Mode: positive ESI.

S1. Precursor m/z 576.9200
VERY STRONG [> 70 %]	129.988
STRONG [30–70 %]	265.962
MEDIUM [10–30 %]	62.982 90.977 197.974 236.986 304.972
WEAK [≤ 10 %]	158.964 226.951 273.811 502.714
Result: Reads as inorganic or metal-containing ion. Retention 603 s.

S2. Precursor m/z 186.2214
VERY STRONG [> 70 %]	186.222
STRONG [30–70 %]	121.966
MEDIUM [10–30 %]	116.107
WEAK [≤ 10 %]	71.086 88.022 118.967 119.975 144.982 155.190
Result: Tentative composition C12H28N+. This scan alone may not settle the call. Retention 603 s.

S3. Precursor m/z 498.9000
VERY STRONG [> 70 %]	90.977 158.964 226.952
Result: Likely salt cluster ion: C7H3O10F6Na6+. Retention 604 s.

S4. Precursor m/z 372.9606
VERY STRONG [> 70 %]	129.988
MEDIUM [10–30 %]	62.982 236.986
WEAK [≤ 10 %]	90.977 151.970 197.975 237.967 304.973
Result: Reads as inorganic or metal-containing ion. Retention 604 s.

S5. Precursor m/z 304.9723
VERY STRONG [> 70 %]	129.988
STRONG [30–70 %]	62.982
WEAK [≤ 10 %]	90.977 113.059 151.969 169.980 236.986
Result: Reads as inorganic or metal-containing ion. Retention 604 s.

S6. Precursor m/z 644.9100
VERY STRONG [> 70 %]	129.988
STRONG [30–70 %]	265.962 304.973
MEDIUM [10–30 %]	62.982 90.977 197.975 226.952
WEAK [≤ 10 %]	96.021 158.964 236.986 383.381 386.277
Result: Reads as inorganic or metal-containing ion. Retention 605 s.

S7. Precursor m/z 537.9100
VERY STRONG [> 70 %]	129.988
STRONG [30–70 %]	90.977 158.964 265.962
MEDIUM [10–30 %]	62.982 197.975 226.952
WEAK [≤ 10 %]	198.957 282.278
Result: Reads as inorganic or metal-containing ion. Retention 609 s.

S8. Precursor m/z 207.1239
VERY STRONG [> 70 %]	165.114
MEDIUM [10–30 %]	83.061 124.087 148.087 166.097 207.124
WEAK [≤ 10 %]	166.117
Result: C10H15N4O+; most likely C10H14N4O as [M+H]+. No structure assigned. Retention 612 s.
Peak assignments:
- 83.061 C4H7N2+ (C6H8N2O lost)
- 124.087 C6H10N3+ (C4H5NO lost)
- 148.087 C8H10N3+ (C2H5NO lost)
- 165.114 C8H13N4+ (C2H2O lost)
- 166.097 C8H12N3O+ (C2H3N lost)
- 207.124 precursor

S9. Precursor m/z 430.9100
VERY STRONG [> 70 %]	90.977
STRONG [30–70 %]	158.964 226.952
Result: Reads as inorganic or metal-containing ion. Retention 613 s.

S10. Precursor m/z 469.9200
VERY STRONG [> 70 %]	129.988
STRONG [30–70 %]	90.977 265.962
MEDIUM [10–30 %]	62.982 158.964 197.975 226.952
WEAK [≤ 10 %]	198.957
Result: Reads as inorganic or metal-containing ion. Retention 615 s.

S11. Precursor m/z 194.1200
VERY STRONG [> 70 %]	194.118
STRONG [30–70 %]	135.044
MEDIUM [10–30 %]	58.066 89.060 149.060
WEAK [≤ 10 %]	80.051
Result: No formula scored well. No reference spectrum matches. Retention 623 s.

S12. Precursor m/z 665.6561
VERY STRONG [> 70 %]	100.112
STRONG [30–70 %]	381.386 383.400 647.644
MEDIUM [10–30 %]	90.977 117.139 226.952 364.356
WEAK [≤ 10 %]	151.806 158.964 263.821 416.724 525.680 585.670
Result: Mass differences fit H2O to 647.644. No formula scored well. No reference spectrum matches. Retention 629 s.

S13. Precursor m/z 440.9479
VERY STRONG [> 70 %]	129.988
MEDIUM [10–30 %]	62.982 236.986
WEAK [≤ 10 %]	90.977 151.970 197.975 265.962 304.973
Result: Reads as inorganic or metal-containing ion. Retention 631 s.

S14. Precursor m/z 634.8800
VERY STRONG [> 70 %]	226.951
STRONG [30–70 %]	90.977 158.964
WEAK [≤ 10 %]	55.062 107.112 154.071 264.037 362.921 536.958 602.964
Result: Reads as inorganic or metal-containing ion. Retention 632 s.

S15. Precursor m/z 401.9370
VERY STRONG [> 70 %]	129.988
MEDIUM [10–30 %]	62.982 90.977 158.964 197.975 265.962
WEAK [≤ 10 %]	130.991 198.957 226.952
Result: Reads as inorganic or metal-containing ion. Retention 632 s.

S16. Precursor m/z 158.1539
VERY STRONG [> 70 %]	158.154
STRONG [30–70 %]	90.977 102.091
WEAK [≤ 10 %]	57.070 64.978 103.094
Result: C9H20NO+; most likely C9H19NO as [M+H]+. No structure assigned. Retention 633 s.

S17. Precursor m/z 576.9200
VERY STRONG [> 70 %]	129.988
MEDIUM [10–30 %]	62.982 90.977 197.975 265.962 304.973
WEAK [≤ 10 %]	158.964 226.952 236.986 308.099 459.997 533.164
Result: Reads as inorganic or metal-containing ion. Retention 633 s.

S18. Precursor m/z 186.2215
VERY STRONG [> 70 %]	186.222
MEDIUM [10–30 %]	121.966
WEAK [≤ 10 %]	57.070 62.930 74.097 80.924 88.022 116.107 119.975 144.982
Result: Tentative composition C12H28N+. This scan alone may not settle the call. Retention 633 s.

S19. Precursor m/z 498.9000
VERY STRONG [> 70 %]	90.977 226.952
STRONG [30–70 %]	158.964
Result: Likely salt cluster ion: C7H3O10F6Na6+. Retention 634 s.

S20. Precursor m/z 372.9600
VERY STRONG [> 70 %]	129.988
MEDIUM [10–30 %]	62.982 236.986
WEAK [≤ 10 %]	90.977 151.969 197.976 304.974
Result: Reads as inorganic or metal-containing ion. Retention 634 s.

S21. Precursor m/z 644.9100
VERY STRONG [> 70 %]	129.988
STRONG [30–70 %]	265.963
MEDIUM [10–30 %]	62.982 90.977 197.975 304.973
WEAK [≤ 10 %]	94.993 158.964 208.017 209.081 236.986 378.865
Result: Reads as inorganic or metal-containing ion. Retention 635 s.

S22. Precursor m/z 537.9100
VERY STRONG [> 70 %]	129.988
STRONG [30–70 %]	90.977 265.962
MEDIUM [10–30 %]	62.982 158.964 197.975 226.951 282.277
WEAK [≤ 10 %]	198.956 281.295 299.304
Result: Reads as inorganic or metal-containing ion. Retention 639 s.

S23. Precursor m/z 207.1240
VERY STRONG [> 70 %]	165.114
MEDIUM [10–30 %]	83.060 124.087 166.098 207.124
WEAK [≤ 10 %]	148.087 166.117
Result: C10H15N4O+; most likely C10H14N4O as [M+H]+. No structure assigned. Retention 642 s.
Peak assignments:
- 83.060 C4H7N2+ (C6H8N2O lost)
- 124.087 C6H10N3+ (C4H5NO lost)
- 148.087 C8H10N3+ (C2H5NO lost)
- 165.114 C8H13N4+ (C2H2O lost)
- 166.098 C8H12N3O+ (C2H3N lost)
- 207.124 precursor

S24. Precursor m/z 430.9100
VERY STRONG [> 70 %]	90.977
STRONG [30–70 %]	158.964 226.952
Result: Reads as inorganic or metal-containing ion. Retention 643 s.

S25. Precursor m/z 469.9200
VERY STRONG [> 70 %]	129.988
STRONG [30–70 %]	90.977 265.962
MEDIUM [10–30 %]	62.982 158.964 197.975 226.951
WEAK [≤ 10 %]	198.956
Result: Reads as inorganic or metal-containing ion. Retention 645 s.

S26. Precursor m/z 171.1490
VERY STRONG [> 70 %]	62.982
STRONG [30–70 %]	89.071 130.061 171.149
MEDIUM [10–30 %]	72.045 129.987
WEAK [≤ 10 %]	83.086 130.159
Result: C9H19N2O+; most likely C9H18N2O as [M+H]+. No structure assigned. Some main peaks are unassigned, so the spectrum may be mixed. Retention 646 s.

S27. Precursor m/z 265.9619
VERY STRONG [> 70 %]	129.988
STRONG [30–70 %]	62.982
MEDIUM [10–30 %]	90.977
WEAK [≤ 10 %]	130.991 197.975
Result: Reads as inorganic or metal-containing ion. Retention 648 s.

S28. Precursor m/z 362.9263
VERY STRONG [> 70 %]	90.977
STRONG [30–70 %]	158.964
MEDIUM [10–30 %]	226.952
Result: Likely salt cluster ion: C5H5O10Na6+. Retention 649 s.

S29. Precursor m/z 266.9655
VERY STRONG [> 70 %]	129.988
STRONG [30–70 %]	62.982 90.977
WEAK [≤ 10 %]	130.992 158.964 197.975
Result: Reads as inorganic or metal-containing ion. Retention 650 s.

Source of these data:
MS platform: Q Exactive
Study design: Human stool samples from people with inflammatory bowel disease were analysed by untargeted LC-MS/MS in positive mode. The set includes solvent blanks, washes, standard mixes and a QC.
Preparation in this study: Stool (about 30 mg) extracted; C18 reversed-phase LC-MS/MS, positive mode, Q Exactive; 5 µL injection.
Run type: standard
Method: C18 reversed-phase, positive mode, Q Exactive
Material: standard mix
Study: SEED - Hyperbaric
Repository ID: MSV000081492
